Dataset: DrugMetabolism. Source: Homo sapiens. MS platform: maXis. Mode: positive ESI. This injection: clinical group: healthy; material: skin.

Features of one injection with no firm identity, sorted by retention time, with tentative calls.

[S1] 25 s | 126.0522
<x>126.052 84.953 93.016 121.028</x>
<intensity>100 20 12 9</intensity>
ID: Tentative composition C4H9NNaO2+. Another ion of the same compound would help confirm this.

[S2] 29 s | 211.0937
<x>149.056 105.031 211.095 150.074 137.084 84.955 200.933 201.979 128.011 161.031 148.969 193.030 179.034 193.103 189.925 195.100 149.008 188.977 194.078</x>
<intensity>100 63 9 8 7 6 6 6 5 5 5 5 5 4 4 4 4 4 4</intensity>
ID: Tentative composition C9H16NaO4+. This scan alone may not settle the call. Estimated probability 0.80.
Assigned peaks: 211.095 C9H16NaO4+ (precursor); 149.056 C7H10NaO2+; 105.031 C5H6NaO+

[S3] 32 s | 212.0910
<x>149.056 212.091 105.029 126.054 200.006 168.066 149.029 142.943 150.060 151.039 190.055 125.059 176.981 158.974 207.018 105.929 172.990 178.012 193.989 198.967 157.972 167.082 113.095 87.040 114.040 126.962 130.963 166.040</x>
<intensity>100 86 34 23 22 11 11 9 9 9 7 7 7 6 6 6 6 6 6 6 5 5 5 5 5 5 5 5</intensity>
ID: Tentative composition C10H14NO4+. This scan alone may not settle the call. Some main peaks are unassigned, so the spectrum may be mixed.

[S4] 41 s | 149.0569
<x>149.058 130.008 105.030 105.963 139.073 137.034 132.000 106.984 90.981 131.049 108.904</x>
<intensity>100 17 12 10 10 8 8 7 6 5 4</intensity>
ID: Tentative composition C7H10NaO2+. This scan alone may not settle the call.

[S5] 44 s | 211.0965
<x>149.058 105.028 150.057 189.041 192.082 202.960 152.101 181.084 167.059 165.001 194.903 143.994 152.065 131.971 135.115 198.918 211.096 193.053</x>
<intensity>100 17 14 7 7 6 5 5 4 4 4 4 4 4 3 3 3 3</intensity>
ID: Tentatively 2-(2-Hydroxyethoxy)ethyl benzoate, O=C(OCCOCCO)c1ccccc1 (C11H14O4, [M+H]+). This scan alone may not settle the call. Estimated probability 0.52.
Assigned peaks: 211.096 C11H15O4+ (precursor); 181.084 C10H13O3+; 149.058 C9H9O2+
Structure candidates for C11H14O4 [M+H]+, most likely first: 2-(2-Hydroxyethoxy)ethyl benzoate, O=C(OCCOCCO)c1ccccc1, p=52%; 2-(1-hydroxyethoxy)ethyl benzoate, CC(O)OCCOC(=O)c1ccccc1, p=3%; none of these, p=45%

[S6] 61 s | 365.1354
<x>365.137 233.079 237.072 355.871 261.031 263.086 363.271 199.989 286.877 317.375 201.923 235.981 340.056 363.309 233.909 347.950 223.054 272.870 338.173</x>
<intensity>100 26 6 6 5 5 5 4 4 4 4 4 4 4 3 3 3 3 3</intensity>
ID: Tentative composition C20H22NaO5+. Another ion of the same compound would help confirm this.

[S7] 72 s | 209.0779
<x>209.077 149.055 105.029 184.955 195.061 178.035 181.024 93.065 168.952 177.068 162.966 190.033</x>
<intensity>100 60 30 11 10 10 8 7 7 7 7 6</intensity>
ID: Tentative composition C9H14NaO4+. This scan alone may not settle the call.

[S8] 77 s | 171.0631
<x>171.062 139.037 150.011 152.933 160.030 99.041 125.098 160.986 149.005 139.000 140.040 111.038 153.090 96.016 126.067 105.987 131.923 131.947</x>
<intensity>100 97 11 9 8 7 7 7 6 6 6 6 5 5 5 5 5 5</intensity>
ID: C8H11O4+; most likely C8H10O4 as [M+H]+. No structure assigned. This scan alone may not settle the call. Estimated probability 0.84.
Assigned peaks: 171.062 C8H11O4+ (precursor); 139.037 C7H7O3+

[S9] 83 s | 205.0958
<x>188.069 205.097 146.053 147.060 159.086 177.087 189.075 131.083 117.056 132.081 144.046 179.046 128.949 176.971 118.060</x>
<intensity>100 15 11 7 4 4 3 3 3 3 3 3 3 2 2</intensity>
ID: Likely Tryptophan, NC(Cc1c[nH]c2ccccc12)C(=O)O (C11H12N2O2, [M+H]+). This scan alone may not settle the call. Estimated probability 0.87.
Assigned peaks: 205.097 C11H13N2O2+ (precursor); 188.069 C11H10NO2+
Structure candidates for C11H12N2O2 [M+H]+, most likely first: Tryptophan, NC(Cc1c[nH]c2ccccc12)C(=O)O, p=87%; none of these, p=13%

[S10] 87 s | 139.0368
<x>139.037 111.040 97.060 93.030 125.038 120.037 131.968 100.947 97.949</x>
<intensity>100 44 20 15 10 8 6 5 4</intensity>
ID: C5H8NaO3+; most likely C5H8O3 as [M+Na]+. No structure assigned. This scan alone may not settle the call. Estimated probability 0.73.
Assigned peaks: 139.037 C5H8NaO3+ (precursor); 111.040 C4H8NaO2+; 93.030 C4H6NaO+
Structure candidates for C5H8O3 [M+Na]+, most likely first: Tetrahydro-2-furoic acid, O=C(O)C1CCCO1, p=23%; none of these, p=77%

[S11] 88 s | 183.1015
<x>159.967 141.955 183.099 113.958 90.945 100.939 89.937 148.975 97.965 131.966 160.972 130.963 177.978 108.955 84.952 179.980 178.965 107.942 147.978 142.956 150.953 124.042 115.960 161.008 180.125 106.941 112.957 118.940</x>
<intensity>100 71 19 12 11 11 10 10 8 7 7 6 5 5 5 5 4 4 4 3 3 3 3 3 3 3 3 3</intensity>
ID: Reads as inorganic or metal-containing ion. This scan alone may not settle the call. Estimated probability 0.76.

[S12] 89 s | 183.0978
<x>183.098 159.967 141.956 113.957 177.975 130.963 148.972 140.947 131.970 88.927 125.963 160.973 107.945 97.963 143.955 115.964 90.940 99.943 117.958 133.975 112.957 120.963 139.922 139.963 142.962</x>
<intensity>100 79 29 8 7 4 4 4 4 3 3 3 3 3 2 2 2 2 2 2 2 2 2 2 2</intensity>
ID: Reads as inorganic or metal-containing ion. Estimated probability 0.80.

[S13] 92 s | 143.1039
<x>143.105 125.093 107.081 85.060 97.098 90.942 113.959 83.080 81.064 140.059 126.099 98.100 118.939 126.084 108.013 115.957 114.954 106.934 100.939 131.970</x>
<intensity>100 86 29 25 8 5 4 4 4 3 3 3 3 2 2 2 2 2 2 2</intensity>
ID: Tentative composition C6H16NaO2+. Another ion of the same compound would help confirm this. Estimated probability 0.80.
Assigned peaks: 143.105 C6H16NaO2+ (precursor); 125.093 C6H14NaO+

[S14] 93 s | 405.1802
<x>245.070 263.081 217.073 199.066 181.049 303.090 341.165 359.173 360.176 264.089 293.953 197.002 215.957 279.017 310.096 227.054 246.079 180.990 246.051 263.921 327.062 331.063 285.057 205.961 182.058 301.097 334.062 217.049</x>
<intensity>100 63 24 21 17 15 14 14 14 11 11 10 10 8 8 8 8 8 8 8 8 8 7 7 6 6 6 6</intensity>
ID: Tentative composition C24H25N2O4+. This scan alone may not settle the call. Estimated probability 0.75.
Assigned peaks: 359.173 C23H23N2O2+; 341.165 C23H21N2O+; 301.097 C19H13N2O2+; 263.081 C16H11N2O2+; 245.070 C16H9N2O+; 217.073 C15H9N2+; 217.049 C12H9O4+; 182.058 C12H8NO+; 181.049 C9H9O4+

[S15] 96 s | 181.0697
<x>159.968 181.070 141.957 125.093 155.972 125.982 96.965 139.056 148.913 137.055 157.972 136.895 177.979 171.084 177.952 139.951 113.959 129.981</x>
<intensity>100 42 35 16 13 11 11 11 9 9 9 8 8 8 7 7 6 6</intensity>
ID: Composition C7H9N4O2+; not identified further. This scan alone may not settle the call. Some main peaks are unassigned, so the spectrum may be mixed.
